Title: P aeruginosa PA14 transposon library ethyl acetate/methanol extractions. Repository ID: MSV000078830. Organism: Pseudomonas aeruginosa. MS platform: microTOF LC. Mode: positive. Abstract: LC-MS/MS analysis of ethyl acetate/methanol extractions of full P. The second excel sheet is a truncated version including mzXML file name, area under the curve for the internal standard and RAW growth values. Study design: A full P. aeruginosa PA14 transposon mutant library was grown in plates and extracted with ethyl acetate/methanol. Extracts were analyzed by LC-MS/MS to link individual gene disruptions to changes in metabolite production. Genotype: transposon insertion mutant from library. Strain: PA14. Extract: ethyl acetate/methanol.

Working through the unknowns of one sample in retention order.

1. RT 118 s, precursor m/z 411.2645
70.066 13 C4H8N+
72.084 4
110.071 4
116.072 6 C5H10NO2+
129.099 2
131.011 3
136.076 5 C8H10NO+
147.079 9
166.052 3
171.151 14
172.151 2
213.123 100 C10H17N2O3+
214.126 22
215.138 2
229.144 2
244.129 12 C10H18N3O4+
249.149 3
269.112 3
283.135 3
284.144 2
308.710 2
386.848 2
Ion C20H35N4O5+, likely [M+H]+ of C20H34N4O5; structure open. A better scan would help confirm this. (p = 0.76).
Structure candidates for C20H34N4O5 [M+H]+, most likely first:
  CC(C)C(N)C(=O)NC(C(=O)N1CCCC1C(=O)N1CCCC1C(=O)O)C(C)C: 0.49
  other: 0.51

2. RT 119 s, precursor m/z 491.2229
120.080 7 C8H10N+
147.076 6 C5H11N2O3+
153.064 11 C7H9N2O2+
164.028 5
171.076 23 C7H11N2O3+
176.031 7 C4H6N3O5+
182.046 50
183.053 8
183.145 8
203.099 5
218.128 7 C12H16N3O+
229.157 100
230.161 13
231.157 5 C12H23O4+
233.097 5
243.139 5
244.130 12 C10H18N3O4+
263.070 9
279.090 5 C11H19O6S+
341.181 12
343.174 6
427.221 6
Tentative composition C20H35N4O8S+. (p = 0.64)

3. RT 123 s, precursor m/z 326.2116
70.066 10 C4H8N+
86.097 5 C5H12N+
97.078 5
110.071 5 C5H8N3+
114.086 6
116.070 31 C5H10NO2+
120.086 6
167.116 6 C9H15N2O+
175.111 5 C12H15O+
183.151 15 C10H19N2O+
185.170 14
190.027 12
211.141 7
213.125 100
214.120 5
215.135 10
216.144 6
226.115 7
229.148 14
272.174 7 C16H22N3O+
285.327 6
306.173 5
Tentative composition C16H28N3O4+. A better scan would help confirm this. (p = 0.75).
Structure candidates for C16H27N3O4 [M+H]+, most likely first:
  Ile-Pro-Pro, CCC(C)C(N)C(=O)N1CCCC1C(=O)N1CCCC1C(=O)O: 0.24
  Leu-Pro-Pro, CC(C)CC(N)C(=O)N1CCCC1C(=O)N1CCCC1C(=O)O: 0.23
  other: 0.53

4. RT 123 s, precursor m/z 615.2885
70.066 11 C4H8N+
181.099 16
209.090 11
222.123 9 C11H16N3O2+
225.128 7
229.153 18 C11H21N2O3+
240.133 24
247.113 100
248.115 40
249.106 12
258.110 18
261.126 6
268.131 11
282.095 7
286.143 11
294.169 6
308.027 6
327.176 6
351.162 9
355.192 6
369.175 24
463.253 7
Ion C26H43N6O9S+, likely [M+H]+ of C26H42N6O9S; structure open. A better scan would help confirm this. (p = 0.80).
Structure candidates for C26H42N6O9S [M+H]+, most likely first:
  CSCCC(NC(=O)C1CCCN1C(=O)C(CCC(=O)O)NC(=O)C(CCCCN)NC(=O)C1CCC(=O)N1)C(=O)O (in silico): 0.17
  other: 0.83

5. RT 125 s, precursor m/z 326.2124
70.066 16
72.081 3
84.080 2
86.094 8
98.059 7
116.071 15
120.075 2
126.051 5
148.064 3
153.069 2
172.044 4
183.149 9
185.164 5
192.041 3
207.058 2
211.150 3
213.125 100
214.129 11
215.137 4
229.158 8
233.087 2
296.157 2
Tentative composition C21H28NO2+. A better scan would help confirm this. Much of the strong signal is not assigned to this ion.

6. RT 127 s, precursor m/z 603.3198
70.063 3
130.049 2
136.075 7 C8H10NO+
147.074 16
148.079 4
155.071 2
169.136 10
197.126 18
227.107 5 C15H15O2+
233.133 8
243.130 3
244.129 100 C10H18N3O4+
245.135 18
246.129 2
261.126 7
262.131 3
358.176 2
360.191 6
361.192 3
407.188 7
504.245 6 C24H34N5O7+
603.313 4 C29H43N6O8+ (precursor)
Likely CC(C)C(N)C(=O)N1CCCC1C(=O)NC(Cc1ccc(O)cc1)C(=O)N1CCCC1C(=O)NC(CCC(N)=O)C(=O)O or a close isomer (C29H42N6O8, [M+H]+). (p = 0.76).
Structure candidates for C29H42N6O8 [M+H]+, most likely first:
  CC(C)C(N)C(=O)N1CCCC1C(=O)NC(Cc1ccc(O)cc1)C(=O)N1CCCC1C(=O)NC(CCC(N)=O)C(=O)O: 0.76
  other: 0.24

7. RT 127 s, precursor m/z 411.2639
70.066 8 C4H8N+
72.079 18 C4H10N+
98.060 7 C5H8NO+
116.070 15 C5H10NO2+
165.053 5
169.140 5
171.150 10 C9H19N2O+
199.144 5 C10H19N2O2+
213.123 100 C10H17N2O3+
214.128 18
215.134 9
216.068 5
225.099 5 C9H13N4O3+
266.119 5
269.057 6
308.171 5
312.184 9
323.863 7
347.188 5
359.154 6
373.217 6
381.027 6
Tentatively CC(C)C(N)C(=O)NC(C(=O)N1CCCC1C(=O)N1CCCC1C(=O)O)C(C)C or a related isomer (C20H34N4O5, [M+H]+). (p = 0.68).
Structure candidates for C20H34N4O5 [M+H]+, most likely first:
  CC(C)C(N)C(=O)NC(C(=O)N1CCCC1C(=O)N1CCCC1C(=O)O)C(C)C: 0.68
  other: 0.32

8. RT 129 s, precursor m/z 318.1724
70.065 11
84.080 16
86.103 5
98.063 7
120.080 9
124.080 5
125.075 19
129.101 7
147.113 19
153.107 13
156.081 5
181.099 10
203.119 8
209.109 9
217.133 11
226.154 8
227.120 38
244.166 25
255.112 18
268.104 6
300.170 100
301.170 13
Tentative composition C18H24NO4+. A better scan would help confirm this. Much of the strong signal is not assigned to this ion.

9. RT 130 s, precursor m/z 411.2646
70.063 4
116.070 19 C5H10NO2+
127.086 4
134.070 3
147.104 4
151.088 3
154.080 3
169.148 4
170.059 3
171.151 17 C9H19N2O+
186.099 2
190.138 2
199.165 3
200.127 3
213.125 100
214.124 21 C14H16NO+
216.125 3
217.063 3
244.143 2
246.139 2
262.069 2
307.113 3
Tentatively CC(C)C(N)C(=O)NC(C(=O)N1CCCC1C(=O)N1CCCC1C(=O)O)C(C)C or a related isomer (C20H34N4O5, [M+H]+). A better scan would help confirm this. (p = 0.57).
Structure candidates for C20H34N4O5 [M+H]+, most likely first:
  CC(C)C(N)C(=O)NC(C(=O)N1CCCC1C(=O)N1CCCC1C(=O)O)C(C)C: 0.57
  CC(C)C(N)C(=O)N1CCCC1C(=O)OC(=O)C1CCCN1C(=O)C(N)C(C)C: 0.05
  other: 0.38

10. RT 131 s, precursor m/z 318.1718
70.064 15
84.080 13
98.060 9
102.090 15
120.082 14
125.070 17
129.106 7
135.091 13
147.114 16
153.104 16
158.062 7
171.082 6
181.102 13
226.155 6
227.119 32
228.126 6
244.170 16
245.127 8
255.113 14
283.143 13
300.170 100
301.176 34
Tentative composition C18H24NO4+. A better scan would help confirm this. Much of the strong signal is not assigned to this ion.

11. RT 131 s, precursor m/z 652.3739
180.105 4
183.151 5 C10H19N2O+
208.109 11 C10H14N3O2+
209.100 4
211.146 7
213.127 6 C15H17O+
217.120 34
218.123 4
226.117 9
276.176 20
296.159 7
314.172 100
315.177 16
321.201 7
322.178 12
323.186 4
339.202 23
391.229 4
419.238 4
427.255 4
515.071 4
634.362 7 C30H48N7O8+
Ion C30H50N7O9+, likely [M+H]+ of C30H49N7O9; structure open. Likely class: Polypeptides. (p = 0.86).
Structure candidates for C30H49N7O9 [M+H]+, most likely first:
  CC(C)CC(NC(=O)C1CCCN1C(=O)C(N)CCC(N)=O)C(=O)N1CCCC1C(=O)N1CCCC1C(=O)NC(C(=O)O)C(C)O (in silico): 0.13
  other: 0.87

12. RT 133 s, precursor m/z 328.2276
70.065 14 C4H8N+
72.081 5 C4H10N+
86.095 7 C5H12N+
116.069 6 C5H10NO2+
169.140 8
172.046 5
183.150 26 C10H19N2O+
184.150 12
189.094 8
193.109 7
197.127 8 C10H17N2O2+
211.147 8 C11H19N2O2+
213.124 18 C10H17N2O3+
215.138 27 C10H19N2O3+
216.153 6
229.156 100 C11H21N2O3+
230.158 13
239.130 6 C13H19O4+
276.168 6 C15H22N3O2+
285.198 5
322.171 5
323.223 5
Tentative composition C16H30N3O4+. A better scan would help confirm this. (p = 0.80).
Structure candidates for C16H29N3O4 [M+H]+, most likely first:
  Diprotin B, CC(C)CC(NC(=O)C1CCCN1C(=O)C(N)C(C)C)C(=O)O: 0.15
  CCC(C)C(NC(=O)C1CCCN1C(=O)C(N)C(C)C)C(=O)O: 0.11
  Ile-Pro-Val, CCC(C)C(N)C(=O)N1CCCC1C(=O)NC(C(=O)O)C(C)C: 0.05
  other: 0.69

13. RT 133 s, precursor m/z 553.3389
70.064 3
130.051 2
147.079 15
169.136 3
183.150 12 C10H19N2O+
195.074 2
197.124 3
211.146 13
212.137 2
227.105 6
228.103 2
229.154 4
230.113 3
244.131 100
245.133 11
246.137 2
310.216 6
343.197 4
344.206 2
407.261 2
440.246 2
553.332 3 C26H45N6O7+ (precursor)
Tentative composition C26H45N6O7+. (p = 0.54).
Structure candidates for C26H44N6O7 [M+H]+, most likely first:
  CC(C)CC(N)C(=O)N1CCCC1C(=O)NC(C(=O)N1CCCC1C(=O)NC(CCC(N)=O)C(=O)O)C(C)C: 0.22
  other: 0.78

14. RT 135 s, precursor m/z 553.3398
98.059 1
147.076 15 C5H11N2O3+
169.132 4
183.149 11 C10H19N2O+
184.151 2
197.130 3
211.144 27 C11H19N2O2+
212.145 3
213.129 1
226.117 1
227.104 9
229.152 2
244.130 100 C10H18N3O4+
245.132 12
246.134 3
264.197 1
292.199 2
310.215 5
343.196 4
407.263 2
Tentatively CC(C)CC(N)C(=O)N1CCCC1C(=O)NC(C(=O)N1CCCC1C(=O)NC(CCC(N)=O)C(=O)O)C(C)C or a related isomer (C26H44N6O7, [M+H]+). (p = 0.54).
Structure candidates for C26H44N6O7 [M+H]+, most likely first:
  CC(C)CC(N)C(=O)N1CCCC1C(=O)NC(C(=O)N1CCCC1C(=O)NC(CCC(N)=O)C(=O)O)C(C)C: 0.54
  CCC(C)C(N)C(=O)N1CCCC1C(=O)NC(C(=O)N1CCCC1C(=O)NC(CCC(N)=O)C(=O)O)C(C)C (in silico): 0.07
  other: 0.39

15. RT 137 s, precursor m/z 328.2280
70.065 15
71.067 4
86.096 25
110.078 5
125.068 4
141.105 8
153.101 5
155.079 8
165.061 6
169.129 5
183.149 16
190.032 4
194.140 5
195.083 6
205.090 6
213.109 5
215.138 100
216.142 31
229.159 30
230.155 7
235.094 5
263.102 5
Tentative composition C21H30NO2+. The call may need more than this one scan. Much of the strong signal is not assigned to this ion.

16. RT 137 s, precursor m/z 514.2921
70.063 12
127.088 9 C6H11N2O+
155.082 44 C7H11N2O2+
159.077 14 C6H11N2O3+
169.136 17
187.071 20 C7H11N2O4+
197.131 31
229.156 15
243.135 49
254.151 8
256.129 12 C11H18N3O4+
261.145 10
284.125 100 C12H18N3O5+
285.127 17
302.133 14
318.165 16
355.205 9
369.211 11 C17H29N4O5+
383.194 17
397.208 13 C18H29N4O6+
415.219 91 C18H31N4O7+
416.225 19
Ion C23H40N5O8+, likely [M+H]+ of C23H39N5O8; structure open. A better scan would help confirm this. (p = 0.81)

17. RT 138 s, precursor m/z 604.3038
116.071 9 C5H10NO2+
136.076 53 C8H10NO+
169.135 56 C9H17N2O+
170.135 13
197.130 55 C10H17N2O2+
227.103 81 C10H15N2O4+
229.118 11 C10H17N2O4+
233.129 65 C13H17N2O2+
234.132 10
244.131 9
245.116 11 C15H17O3+
261.126 88
262.124 24 C18H16NO+
326.172 100
327.173 19
342.183 20
360.190 48
441.234 18
461.239 13
489.235 55 C24H33N4O7+
490.236 17
604.305 12
Likely beta-casochemotide-1, CC(C)C(NC(=O)C1CCCN1C(=O)C(N)Cc1ccc(O)cc1)C(=O)NC(CCC(=O)O)C(=O)N1CCCC1C(=O)O or a close isomer (C29H41N5O9, [M+H]+). Likely class: Polypeptides. (p = 0.73).
Structure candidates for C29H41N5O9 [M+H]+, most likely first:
  beta-casochemotide-1, CC(C)C(NC(=O)C1CCCN1C(=O)C(N)Cc1ccc(O)cc1)C(=O)NC(CCC(=O)O)C(=O)N1CCCC1C(=O)O: 0.73
  other: 0.27

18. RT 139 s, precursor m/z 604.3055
70.064 7 C4H8N+
116.072 13 C5H10NO2+
136.076 41 C8H10NO+
169.135 63 C9H17N2O+
197.130 53 C10H17N2O2+
227.104 82
228.106 9
229.121 10 C15H17O2+
233.129 63 C13H17N2O2+
234.132 15
245.116 10 C15H17O3+
261.124 100 C14H17N2O3+
262.127 16
326.173 77
327.172 10
342.178 9
360.192 40
361.195 9
441.232 28
461.240 18
489.231 48 C24H33N4O7+
490.237 14
Tentatively beta-casochemotide-1, CC(C)C(NC(=O)C1CCCN1C(=O)C(N)Cc1ccc(O)cc1)C(=O)NC(CCC(=O)O)C(=O)N1CCCC1C(=O)O or a related isomer (C29H41N5O9, [M+H]+). A better scan would help confirm this. (p = 0.50).
Structure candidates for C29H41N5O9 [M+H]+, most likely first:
  beta-casochemotide-1, CC(C)C(NC(=O)C1CCCN1C(=O)C(N)Cc1ccc(O)cc1)C(=O)NC(CCC(=O)O)C(=O)N1CCCC1C(=O)O: 0.37
  other: 0.63

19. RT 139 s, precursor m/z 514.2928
70.062 14
86.091 9
127.083 10
155.081 57 C7H11N2O2+
159.074 23
169.134 29 C9H17N2O+
170.136 9
187.075 21 C12H11O2+
197.130 25 C10H17N2O2+
211.141 13 C6H19N4O4+
229.151 22
243.136 25
253.149 10 C8H21N4O5+
256.134 18 C16H18NO2+
261.146 14
284.126 100 C12H18N3O5+
285.128 18
355.194 17
369.213 10 C17H29N4O5+
383.200 15 C22H27N2O4+
397.222 13
415.217 75 C18H31N4O7+
Ion C23H40N5O8+, likely [M+H]+ of C23H39N5O8; structure open. A better scan would help confirm this. (p = 0.79)

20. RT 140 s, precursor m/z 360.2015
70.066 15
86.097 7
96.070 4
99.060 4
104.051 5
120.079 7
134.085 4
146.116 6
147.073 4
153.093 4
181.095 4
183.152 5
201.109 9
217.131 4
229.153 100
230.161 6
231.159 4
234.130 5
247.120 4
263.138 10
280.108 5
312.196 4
Tentative composition C17H30NO7+. The call may need more than this one scan.

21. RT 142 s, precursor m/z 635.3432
70.068 8
86.097 8 C5H12N+
126.060 12
129.102 4 C6H13N2O+
136.078 4
217.117 35
218.124 5 C7H16N5O3+
229.158 11 C16H21O+
244.134 5 C15H18NO2+
263.144 7
296.156 5 C9H22N5O6+
300.139 6
314.172 100
315.170 19
316.185 5
341.190 7
350.158 5
391.219 6
419.231 5
427.242 5
506.185 4 C22H28N5O9+
585.753 4
Tentative composition C30H47N6O9+. A better scan would help confirm this. (p = 0.73)

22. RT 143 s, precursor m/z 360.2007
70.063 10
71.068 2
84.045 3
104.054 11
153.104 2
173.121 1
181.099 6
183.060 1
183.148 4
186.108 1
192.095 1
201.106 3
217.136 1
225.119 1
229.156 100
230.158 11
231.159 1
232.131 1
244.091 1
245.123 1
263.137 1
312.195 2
Tentative composition C24H26NO2+. May be an in-source fragment. Much of the strong signal is not assigned to this ion.
